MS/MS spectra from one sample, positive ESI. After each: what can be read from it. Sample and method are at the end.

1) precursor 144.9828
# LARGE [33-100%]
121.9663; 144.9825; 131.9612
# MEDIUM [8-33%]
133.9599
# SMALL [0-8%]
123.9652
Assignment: Tentative composition C5H2N2NaS+. This scan alone may not settle the call. Some main peaks are unassigned, so the spectrum may be mixed. Observed at 466 s.

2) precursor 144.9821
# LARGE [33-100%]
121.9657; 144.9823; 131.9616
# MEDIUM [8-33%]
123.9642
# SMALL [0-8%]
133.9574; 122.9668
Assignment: Reads as inorganic or metal-containing ion. Observed at 466 s.

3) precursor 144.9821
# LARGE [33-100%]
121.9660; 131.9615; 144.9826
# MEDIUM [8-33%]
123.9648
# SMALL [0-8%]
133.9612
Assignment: Reads as inorganic or metal-containing ion. Observed at 467 s.

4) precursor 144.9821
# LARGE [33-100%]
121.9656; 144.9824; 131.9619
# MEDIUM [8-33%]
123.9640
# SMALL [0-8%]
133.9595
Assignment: Reads as inorganic or metal-containing ion. Observed at 467 s.

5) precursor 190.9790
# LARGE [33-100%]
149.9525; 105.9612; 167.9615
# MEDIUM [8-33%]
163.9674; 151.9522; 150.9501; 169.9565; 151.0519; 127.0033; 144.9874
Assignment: Reads as inorganic or metal-containing ion. This scan alone may not settle the call. Observed at 468 s.

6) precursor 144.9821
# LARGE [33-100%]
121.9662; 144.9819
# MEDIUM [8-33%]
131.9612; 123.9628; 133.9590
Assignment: Reads as inorganic or metal-containing ion. Observed at 468 s.

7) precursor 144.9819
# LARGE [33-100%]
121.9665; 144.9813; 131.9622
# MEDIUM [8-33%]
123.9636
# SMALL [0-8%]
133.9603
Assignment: Reads as inorganic or metal-containing ion. Observed at 469 s.

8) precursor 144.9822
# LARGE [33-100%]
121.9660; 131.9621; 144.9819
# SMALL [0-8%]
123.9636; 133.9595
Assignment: Reads as inorganic or metal-containing ion. Observed at 469 s.

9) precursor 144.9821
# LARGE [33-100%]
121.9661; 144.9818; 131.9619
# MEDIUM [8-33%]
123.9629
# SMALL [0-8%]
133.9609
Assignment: Reads as inorganic or metal-containing ion. Observed at 470 s.

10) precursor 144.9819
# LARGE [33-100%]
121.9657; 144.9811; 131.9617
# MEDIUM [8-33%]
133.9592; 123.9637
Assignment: Reads as inorganic or metal-containing ion. Observed at 471 s.

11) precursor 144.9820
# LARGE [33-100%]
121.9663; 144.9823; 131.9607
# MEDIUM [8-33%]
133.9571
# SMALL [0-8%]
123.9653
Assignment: Reads as inorganic or metal-containing ion. Observed at 471 s.

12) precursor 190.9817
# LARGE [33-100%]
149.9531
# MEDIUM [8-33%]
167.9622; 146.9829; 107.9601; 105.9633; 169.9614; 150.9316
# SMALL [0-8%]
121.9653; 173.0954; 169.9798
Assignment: Reads as inorganic or metal-containing ion. Observed at 472 s.

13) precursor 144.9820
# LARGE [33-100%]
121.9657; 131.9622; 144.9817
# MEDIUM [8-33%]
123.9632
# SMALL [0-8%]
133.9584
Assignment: Reads as inorganic or metal-containing ion. Observed at 472 s.

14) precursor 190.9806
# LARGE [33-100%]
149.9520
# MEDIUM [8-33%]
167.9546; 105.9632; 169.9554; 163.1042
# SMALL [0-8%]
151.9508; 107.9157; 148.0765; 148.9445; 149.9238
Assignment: Reads as inorganic or metal-containing ion. Observed at 473 s.

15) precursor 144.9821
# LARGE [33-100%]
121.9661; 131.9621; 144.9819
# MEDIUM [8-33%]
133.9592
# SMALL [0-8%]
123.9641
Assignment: Reads as inorganic or metal-containing ion. Observed at 473 s.

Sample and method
Organism or sample type: Citrus sinensis
Mass spectrometer: maXis 4G
Material: leaf
Strain: Valencia orange
Extract: ethanol
Title: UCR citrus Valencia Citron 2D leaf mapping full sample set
